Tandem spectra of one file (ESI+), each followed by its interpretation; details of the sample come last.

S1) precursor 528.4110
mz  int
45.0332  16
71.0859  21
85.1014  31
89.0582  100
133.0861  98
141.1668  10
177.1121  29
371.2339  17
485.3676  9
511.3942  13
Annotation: [M+NH4]+ of C26H54O9; a weak lead is CCCCCCCCCCOCCOCCOCCOCCOCCOCCOCCOCCO or something close to it. Estimated probability 0.69.
Ranked candidates for C26H54O9 [M+NH4]+: CCCCCCCCCCOCCOCCOCCOCCOCCOCCOCCOCCO, p=0.69 | none of these, p=0.31
Annotated peaks: 177.1121: C8H17O4+ | 133.0861: C6H13O3+ | 89.0582: C4H9O2+ | 85.1014: C6H13+ | 71.0859: C5H11+ | 45.0332: C2H5O+

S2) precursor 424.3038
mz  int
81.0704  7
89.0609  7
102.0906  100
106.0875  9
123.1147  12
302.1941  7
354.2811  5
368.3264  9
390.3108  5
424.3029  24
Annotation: C24H42NO5+; most likely C24H41NO5 as [M+H]+. No structure assigned. Estimated probability 0.86.
Annotated peaks: 424.3029: C24H42NO5+ (precursor) | 302.1941: C15H28NO5+ | 123.1147: C9H15+ | 106.0875: C4H12NO2+ | 102.0906: C5H12NO+ | 81.0704: C6H9+

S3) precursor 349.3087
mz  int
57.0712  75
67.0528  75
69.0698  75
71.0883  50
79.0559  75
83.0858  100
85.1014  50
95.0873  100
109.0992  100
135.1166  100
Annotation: Ion formula probably C23H41O2+. Estimated probability 0.53.
Annotated peaks: 135.1166: C10H15+ | 109.0992: C8H13+ | 95.0873: C7H11+ | 85.1014: C6H13+ | 83.0858: C6H11+ | 79.0559: C6H7+ | 69.0698: C5H9+ | 67.0528: C5H7+ | 57.0712: C4H9+

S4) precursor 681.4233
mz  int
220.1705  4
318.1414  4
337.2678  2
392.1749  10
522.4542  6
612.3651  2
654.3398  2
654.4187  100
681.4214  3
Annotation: Ion formula probably C32H66KO12+. Another ion of the same compound would help confirm this. Some main peaks are unassigned, so the spectrum may be mixed.

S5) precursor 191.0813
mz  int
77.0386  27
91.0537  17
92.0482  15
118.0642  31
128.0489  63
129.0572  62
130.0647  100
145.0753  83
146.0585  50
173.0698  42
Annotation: C10H11N2O2+; most likely C10H10N2O2 as [M+H]+. No structure assigned. Estimated probability 0.84.
Annotated peaks: 173.0698: C10H9N2O+ | 146.0585: C9H8NO+ | 145.0753: C9H9N2+ | 130.0647: C9H8N+ | 128.0489: C9H6N+ | 118.0642: C8H8N+ | 92.0482: C6H6N+ | 91.0537: C7H7+ | 77.0386: C6H5+

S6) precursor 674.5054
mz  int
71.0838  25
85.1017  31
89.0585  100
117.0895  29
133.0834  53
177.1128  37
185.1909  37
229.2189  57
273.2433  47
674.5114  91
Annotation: [M+NH4]+ of C33H68O12; a weak lead is CCCCCCCCCCCOCCOCCOCCOCCOCCOCCOCCOCCOCCOCCOCCO or something close to it. Estimated probability 0.50.
Ranked candidates for C33H68O12 [M+NH4]+: CCCCCCCCCCCOCCOCCOCCOCCOCCOCCOCCOCCOCCOCCOCCO, p=0.50 | none of these, p=0.50
Annotated peaks: 674.5114: C33H72NO12+ (precursor) | 273.2433: C16H33O3+ | 185.1909: C12H25O+ | 177.1128: C8H17O4+ | 117.0895: C6H13O2+ | 89.0585: C4H9O2+ | 85.1017: C6H13+ | 71.0838: C5H11+

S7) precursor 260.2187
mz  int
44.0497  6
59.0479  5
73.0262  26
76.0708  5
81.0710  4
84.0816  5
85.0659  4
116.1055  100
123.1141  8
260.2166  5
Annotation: Ion formula probably C14H30NO3+. Estimated probability 0.83.
Annotated peaks: 116.1055: C6H14NO+ | 84.0816: C5H10N+ | 59.0479: C3H7O+ | 44.0497: C2H6N+

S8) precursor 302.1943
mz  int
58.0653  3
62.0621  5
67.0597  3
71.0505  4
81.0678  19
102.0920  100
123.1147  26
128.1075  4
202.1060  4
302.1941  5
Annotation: Tentatively CC1(C)CC(OC(=O)CCC(=O)O)CC(C)(C)N1CCO (C15H27NO5, [M+H]+). Estimated probability 0.53.
Ranked candidates for C15H27NO5 [M+H]+: CC1(C)CC(OC(=O)CCC(=O)O)CC(C)(C)N1CCO, p=0.53 | CC1(C)CC(O)CC(C)(C)N1CCOC(=O)CCC(=O)O, p=0.07 | CCON1C(C)(C)CC(OC(=O)CCC(=O)O)CC1(C)C, p=0.03 | none of these, p=0.37
Annotated peaks: 302.1941: C15H28NO5+ (precursor) | 123.1147: C9H15+ | 102.0920: C5H12NO+

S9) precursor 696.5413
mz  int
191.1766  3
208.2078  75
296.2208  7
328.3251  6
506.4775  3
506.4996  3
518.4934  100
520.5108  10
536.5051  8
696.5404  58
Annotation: Likely the lipid HexCer 34:3;O2 (C40H73NO8, [M+H]+). Estimated probability 0.73.
Annotated peaks: 696.5404: C40H74NO8+ (precursor) | 536.5051: C34H66NO3+ | 520.5108: C34H66NO2+ | 518.4934: C34H64NO2+ | 296.2208: C17H30NO3+ | 208.2078: C14H26N+

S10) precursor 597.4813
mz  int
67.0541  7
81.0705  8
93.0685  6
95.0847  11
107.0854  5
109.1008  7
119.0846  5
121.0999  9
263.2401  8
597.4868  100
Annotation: Ion formula probably C39H65O4+.
Annotated peaks: 597.4868: C39H65O4+ (precursor) | 121.0999: C9H13+ | 119.0846: C9H11+ | 109.1008: C8H13+ | 107.0854: C8H11+ | 95.0847: C7H11+ | 93.0685: C7H9+ | 81.0705: C6H9+ | 67.0541: C5H7+

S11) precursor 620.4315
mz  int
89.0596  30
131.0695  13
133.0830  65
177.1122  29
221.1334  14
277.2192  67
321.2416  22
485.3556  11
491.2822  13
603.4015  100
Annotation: Composition C32H62NO10+; not identified further.

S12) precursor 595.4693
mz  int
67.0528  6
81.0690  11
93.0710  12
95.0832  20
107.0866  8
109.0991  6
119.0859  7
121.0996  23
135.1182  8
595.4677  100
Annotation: Ion formula probably C39H63O4+.
Annotated peaks: 595.4677: C39H63O4+ (precursor) | 135.1182: C10H15+ | 121.0996: C9H13+ | 119.0859: C9H11+ | 109.0991: C8H13+ | 107.0866: C8H11+ | 93.0710: C7H9+ | 81.0690: C6H9+ | 67.0528: C5H7+

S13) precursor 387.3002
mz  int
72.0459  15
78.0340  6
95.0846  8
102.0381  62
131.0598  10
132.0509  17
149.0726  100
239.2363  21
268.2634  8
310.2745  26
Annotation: C21H43N2O2S+; most likely C21H42N2O2S as [M+H]+. No structure assigned. Estimated probability 0.77.
Ranked candidates for C21H42N2O2S [M+H]+: CCCCCCCCCCCCCCCC(=O)NCCC(=O)NCCS (in silico), p=0.14 | none of these, p=0.86
Annotated peaks: 310.2745: C19H36NO2+ | 268.2634: C17H34NO+ | 239.2363: C16H31O+ | 102.0381: C4H8NS+ | 95.0846: C7H11+ | 78.0340: C5H4N+ | 72.0459: C3H6NO+

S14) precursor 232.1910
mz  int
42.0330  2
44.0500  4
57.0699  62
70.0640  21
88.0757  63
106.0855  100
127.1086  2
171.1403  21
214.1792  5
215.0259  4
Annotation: [M+H]+ of C12H25NO3, probably N,N-bis(2-hydroxyethyl)octanamide, CCCCCCCC(=O)N(CCO)CCO. Estimated probability 0.75.
Ranked candidates for C12H25NO3 [M+H]+: N,N-bis(2-hydroxyethyl)octanamide, CCCCCCCC(=O)N(CCO)CCO, p=0.75 | none of these, p=0.25
Annotated peaks: 214.1792: C12H24NO2+ | 106.0855: C4H12NO2+ (*N(CCO)CCO) | 88.0757: C4H10NO+ | 70.0640: C4H8N+ | 57.0699: C4H9+ (*CCCC)

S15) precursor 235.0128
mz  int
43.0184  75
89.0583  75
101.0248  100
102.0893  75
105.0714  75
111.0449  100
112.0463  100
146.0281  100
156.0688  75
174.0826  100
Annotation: Composition C8H8N2NaO3S+; not identified further. Another ion of the same compound would help confirm this. Some main peaks are unassigned, so the spectrum may be mixed.

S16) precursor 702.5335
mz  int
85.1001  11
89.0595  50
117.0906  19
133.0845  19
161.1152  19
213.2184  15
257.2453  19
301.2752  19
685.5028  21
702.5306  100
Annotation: Ion formula probably C35H76NO12+. Estimated probability 0.58.
Ranked candidates for C35H72O12 [M+NH4]+: CCCCCCCCCCCCCOCCOCCOCCOCCOCCOCCOCCOCCOCCOCCOCCO, p=0.43 | none of these, p=0.57
Annotated peaks: 702.5306: C35H76NO12+ (precursor) | 685.5028: C35H73O12+ | 301.2752: C18H37O3+ | 257.2453: C16H33O2+ | 161.1152: C8H17O3+ | 133.0845: C6H13O3+ | 117.0906: C6H13O2+ | 89.0595: C4H9O2+ | 85.1001: C6H13+

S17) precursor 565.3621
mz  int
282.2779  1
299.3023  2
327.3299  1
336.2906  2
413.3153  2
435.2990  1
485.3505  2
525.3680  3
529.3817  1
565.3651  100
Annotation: C29H54N2NaO5S+; most likely C29H54N2O5S as [M+Na]+. No structure assigned. Another ion of the same compound would help confirm this. Estimated probability 0.89.
Annotated peaks: 565.3651: C29H54N2NaO5S+ (precursor) | 485.3505: C28H50N2NaOS+ | 299.3023: C18H39N2O+ | 282.2779: C18H36NO+

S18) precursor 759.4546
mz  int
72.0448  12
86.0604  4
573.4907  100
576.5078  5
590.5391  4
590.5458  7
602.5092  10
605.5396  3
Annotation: Ion formula probably C38H73KO10P+.

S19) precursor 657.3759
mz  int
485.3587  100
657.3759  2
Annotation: Ion formula probably C34H58O10P+.

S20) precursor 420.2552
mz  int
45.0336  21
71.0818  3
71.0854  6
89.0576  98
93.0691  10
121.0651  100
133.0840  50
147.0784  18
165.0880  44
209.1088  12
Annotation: [M+NH4]+ of C20H34O8, probably OCCOCCOCCOCCOCCOCCOCCOc1ccccc1. Estimated probability 0.76.
Ranked candidates for C20H34O8 [M+NH4]+: OCCOCCOCCOCCOCCOCCOCCOc1ccccc1, p=0.76 | none of these, p=0.24
Annotated peaks: 147.0784: C10H11O+ | 133.0840: C6H13O3+ (*CCOCCOCCO) | 121.0651: C8H9O+ (*CCOc1ccccc1) | 93.0691: C7H9+ | 71.0854: C5H11+ | 45.0336: C2H5O+

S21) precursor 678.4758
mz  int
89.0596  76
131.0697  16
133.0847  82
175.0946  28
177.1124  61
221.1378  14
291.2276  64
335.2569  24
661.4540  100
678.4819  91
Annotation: Ion formula probably C35H68NO11+. This spectrum alone may not be enough to confirm it. Estimated probability 0.62.
Ranked candidates for C35H64O11 [M+NH4]+: CCCCCCCCCc1ccc(OCCOCCOCCOCCOCCOCCOCCOCCOCCOCCO)cc1, p=0.18 | CC(C)C(C)CC(C)(C)c1ccc(OCCOCCOCCOCCOCCOCCOCCOCCOCCOCCO)cc1, p=0.03 | CC(C)CC(C)CC(C)c1ccc(OCCOCCOCCOCCOCCOCCOCCOCCOCCOCCO)cc1, p=0.03 | CC(C)CCCCCCc1ccc(OCCOCCOCCOCCOCCOCCOCCOCCOCCOCCO)cc1, p=0.03 | CCCCCCC(C)(C)c1ccc(OCCOCCOCCOCCOCCOCCOCCOCCOCCOCCO)cc1, p=0.03 | none of these, p=0.70
Annotated peaks: 678.4819: C35H68NO11+ (precursor) | 661.4540: C35H65O11+ | 335.2569: C21H35O3+ | 221.1378: C10H21O5+ | 177.1124: C8H17O4+ | 175.0946: C8H15O4+ | 133.0847: C6H13O3+ | 131.0697: C6H11O3+ | 89.0596: C4H9O2+

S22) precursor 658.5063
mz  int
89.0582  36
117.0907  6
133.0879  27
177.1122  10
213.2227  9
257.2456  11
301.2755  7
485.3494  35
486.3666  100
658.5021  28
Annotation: Ion formula probably C33H72NO11+.

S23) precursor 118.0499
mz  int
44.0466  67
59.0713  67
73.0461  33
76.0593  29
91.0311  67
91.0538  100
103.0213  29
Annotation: Ion formula probably C4H8NO3+. Some main peaks are unassigned, so the spectrum may be mixed.

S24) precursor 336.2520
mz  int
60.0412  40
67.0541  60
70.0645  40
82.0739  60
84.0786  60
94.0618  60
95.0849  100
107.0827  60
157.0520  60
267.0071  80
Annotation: Ion formula probably C20H34NO3+. Some main peaks are unassigned, so the spectrum may be mixed.

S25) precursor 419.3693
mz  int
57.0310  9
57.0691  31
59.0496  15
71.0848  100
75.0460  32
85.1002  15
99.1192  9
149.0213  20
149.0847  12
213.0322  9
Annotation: [M+H]+ of C24H50O5; a weak lead is 3-(2-hydroxy-3-octadecoxypropoxy)propane-1,2-diol, CCCCCCCCCCCCCCCCCCOCC(O)COCC(O)CO or something close to it. Estimated probability 0.52.
Ranked candidates for C24H50O5 [M+H]+: 3-(2-hydroxy-3-octadecoxypropoxy)propane-1,2-diol, CCCCCCCCCCCCCCCCCCOCC(O)COCC(O)CO, p=0.29 | CC(C)CCCCCCCCCCCCCCCOCC(O)COCC(O)CO, p=0.23 | CCCCCCC(C)CCCCCCCCCCOCC(O)COCC(O)CO, p=0.05 | none of these, p=0.43
Annotated peaks: 85.1002: C6H13+ | 71.0848: C5H11+ | 59.0496: C3H7O+ | 57.0691: C4H9+

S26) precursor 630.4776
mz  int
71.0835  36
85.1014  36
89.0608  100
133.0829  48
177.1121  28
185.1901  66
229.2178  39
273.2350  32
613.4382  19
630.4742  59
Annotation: C31H68NO11+; most likely C31H64O11 as [M+NH4]+. No structure assigned. Likely class: Organooxygen compounds. Estimated probability 0.74.
Ranked candidates for C31H64O11 [M+NH4]+: CCCCCCCCCCCOCCOCCOCCOCCOCCOCCOCCOCCOCCOCCO, p=0.43 | CCCCCCOCCOCCOCCOCCOCCOCCOCCOCCOCCOCCOCCCCC, p=0.05 | CCCCCC(CCCCC)OCCOCCOCCOCCOCCOCCOCCOCCOCCOCCO, p=0.05 | CCCCCCCCCCCCCOC(O)COCCOCCOCCOCCOCCOCCOCCOCCO, p=0.03 | none of these, p=0.44
Annotated peaks: 630.4742: C31H68NO11+ (precursor) | 229.2178: C14H29O2+ | 185.1901: C12H25O+ | 177.1121: C8H17O4+ | 89.0608: C4H9O2+ | 85.1014: C6H13+ | 71.0835: C5H11+

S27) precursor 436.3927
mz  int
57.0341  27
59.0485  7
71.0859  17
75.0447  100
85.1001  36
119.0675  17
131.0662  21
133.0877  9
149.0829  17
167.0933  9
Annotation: [M+NH4]+ of C24H50O5; a weak lead is 3-(2-hydroxy-3-octadecoxypropoxy)propane-1,2-diol, CCCCCCCCCCCCCCCCCCOCC(O)COCC(O)CO or something close to it. Estimated probability 0.52.
Ranked candidates for C24H50O5 [M+NH4]+: 3-(2-hydroxy-3-octadecoxypropoxy)propane-1,2-diol, CCCCCCCCCCCCCCCCCCOCC(O)COCC(O)CO, p=0.26 | CC(C)CCCCCCCCCCCCCCCOCC(O)COCC(O)CO, p=0.17 | CCCCCCC(C)CCCCCCCCCCOCC(O)COCC(O)CO, p=0.12 | none of these, p=0.45
Annotated peaks: 85.1001: C6H13+ | 75.0447: C3H7O2+ | 71.0859: C5H11+ | 59.0485: C3H7O+ | 57.0341: C3H5O+

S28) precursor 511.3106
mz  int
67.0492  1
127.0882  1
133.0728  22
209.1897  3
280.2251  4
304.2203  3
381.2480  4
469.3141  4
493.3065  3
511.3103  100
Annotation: C25H48N2NaO5S+; most likely C25H48N2O5S as [M+Na]+. No structure assigned. Another ion of the same compound would help confirm this. Estimated probability 0.87.
Annotated peaks: 493.3065: C25H46N2NaO4S+ | 469.3141: C25H45N2O4S+ | 133.0728: C6H10N2Na+ | 127.0882: C6H11N2O+

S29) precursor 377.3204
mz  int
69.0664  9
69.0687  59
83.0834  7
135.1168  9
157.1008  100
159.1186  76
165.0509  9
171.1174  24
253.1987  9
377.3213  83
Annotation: Ion formula probably C28H41+. Estimated probability 0.74.
Annotated peaks: 377.3213: C28H41+ (precursor) | 171.1174: C13H15+ | 157.1008: C12H13+ | 135.1168: C10H15+ | 69.0687: C5H9+

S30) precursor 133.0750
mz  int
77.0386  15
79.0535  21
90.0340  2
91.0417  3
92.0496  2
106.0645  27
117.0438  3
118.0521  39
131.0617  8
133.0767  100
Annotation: Tentatively 5-Methylbenzimidazole, Cc1ccc2nc[nH]c2c1 (C8H8N2, [M+H]+). Estimated probability 0.70.
Ranked candidates for C8H8N2 [M+H]+: 5-Methylbenzimidazole, Cc1ccc2nc[nH]c2c1, p=0.70 | 4-methyl-1H-benzimidazole, Cc1cccc2[nH]cnc12, p=0.08 | none of these, p=0.22
Annotated peaks: 133.0767: C8H9N2+ (precursor) | 117.0438: C7H5N2+ | 106.0645: C7H8N+ | 92.0496: C6H6N+ | 90.0340: C6H4N+ | 79.0535: C6H7+ | 77.0386: C6H5+

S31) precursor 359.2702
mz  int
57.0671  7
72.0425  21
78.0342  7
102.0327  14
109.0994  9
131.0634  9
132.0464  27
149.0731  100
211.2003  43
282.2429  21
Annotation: C19H39N2O2S+; most likely C19H38N2O2S as [M+H]+. No structure assigned. Estimated probability 0.89.
Ranked candidates for C19H38N2O2S [M+H]+: CCCCCCCCCCCCCC(=O)NCCC(=O)NCCS (in silico), p=0.20 | none of these, p=0.80
Annotated peaks: 282.2429: C17H32NO2+ | 149.0731: C5H13N2OS+ | 132.0464: C5H10NOS+ | 131.0634: C5H11N2S+ | 109.0994: C8H13+ | 102.0327: C7H4N+ | 78.0342: C5H4N+ | 72.0425: C3H6NO+

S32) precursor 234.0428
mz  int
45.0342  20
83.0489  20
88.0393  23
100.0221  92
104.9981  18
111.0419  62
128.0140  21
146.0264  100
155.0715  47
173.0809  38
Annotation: Ion formula probably C8H12NO5S+. Estimated probability 0.57.
Annotated peaks: 155.0715: C8H11O3+ | 146.0264: C5H8NO2S+ | 100.0221: C4H6NS+ | 88.0393: C3H6NO2+ | 83.0489: C5H7O+ | 45.0342: C2H5O+

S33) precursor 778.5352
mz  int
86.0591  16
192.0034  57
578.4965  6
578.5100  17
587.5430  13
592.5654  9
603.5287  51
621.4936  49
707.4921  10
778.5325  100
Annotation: Ion formula probably C42H78NNaO8P+.
Annotated peaks: 778.5325: C42H78NNaO8P+ (precursor) | 86.0591: C4H8NO+

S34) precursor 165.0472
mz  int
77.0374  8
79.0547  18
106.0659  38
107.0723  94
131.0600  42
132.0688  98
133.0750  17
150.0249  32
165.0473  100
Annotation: C8H9N2S+; most likely C8H8N2S as [M+H]+. No structure assigned. Likely class: Benzimidazoles. Estimated probability 0.76.
Ranked candidates for C8H8N2S [M+H]+: 4-methyl-1,3-dihydrobenzimidazole-2-thione, Cc1cccc2[nH]c(=S)[nH]c12, p=0.34 | 5-methyl-1,3-dihydrobenzimidazole-2-thione, Cc1ccc2[nH]c(=S)[nH]c2c1, p=0.23 | 5-methyl-1,2-dihydroindazole-3-thione, Cc1ccc2[nH][nH]c(=S)c2c1, p=0.03 | none of these, p=0.40
Annotated peaks: 165.0473: C8H9N2S+ (precursor) | 131.0600: C8H7N2+ | 106.0659: C7H8N+ | 79.0547: C6H7+ | 77.0374: C6H5+
